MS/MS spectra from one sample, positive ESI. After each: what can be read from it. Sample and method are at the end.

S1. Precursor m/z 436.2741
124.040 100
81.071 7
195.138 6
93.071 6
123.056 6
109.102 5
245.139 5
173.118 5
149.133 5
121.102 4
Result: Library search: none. Ranked ion formulas (unconfirmed): C21H42NO6S+ (score 0.27, explains 88%). Fragments with one fitting formula: 124.040 C6H6NO2+, 123.056 C6H7N2O+, 109.102 C8H13+, 93.071 C7H9+, 81.071 C6H9+. Elutes at 6.1 min.

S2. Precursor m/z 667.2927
667.296 100 <precursor>
524.237 14
570.243 14 <C30H34F2N3O6+ (C3H8NNaO lost)>
457.159 12
411.153 12
344.075 10
411.281 3
438.165 3
138.053 2 <C5H9NNaO2+>
552.236 2
177.055 2
86.097 2 <C5H12N+>
251.138 2 <C11H20N2NaO3+>
84.082 2 <C5H10N+>
410.281 1
649.408 1
315.172 1
439.149 1
116.071 1 <C5H10NO2+>
109.102 1 <C8H13+>
145.029 1 <C9H5O2+>
91.055 1
607.280 1 <C32H41FN2NaO7+ (CHFN2 lost)>
95.086 1 <C7H11+>
93.070 1
130.087 1 <C6H12NO2+>
279.078 1
121.102 1
341.307 1
154.085 1 <C6H13NNaO2+>
278.093 1
456.176 1
107.086 1
498.895 1
508.242 1
524.359 1
Result: Tentative composition C33H42F2N4NaO7+. Confidence 0.56. Elutes at 6.6 min.

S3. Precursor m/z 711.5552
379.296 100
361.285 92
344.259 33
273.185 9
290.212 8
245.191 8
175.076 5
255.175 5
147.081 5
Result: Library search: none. Ranked ion formulas (unconfirmed): C40H75N2O8+ (score 0.11, explains 100%). Elutes at 6.7 min.

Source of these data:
Source: Mus musculus
Acquired on: Q Exactive
Study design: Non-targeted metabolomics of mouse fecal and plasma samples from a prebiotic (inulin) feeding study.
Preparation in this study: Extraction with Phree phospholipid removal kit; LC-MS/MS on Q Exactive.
Material: feces
Extract: Phree phospholipid removal kit
Treatment: inulin prebiotic
Title: Plasma and Fecal Samples
Accession: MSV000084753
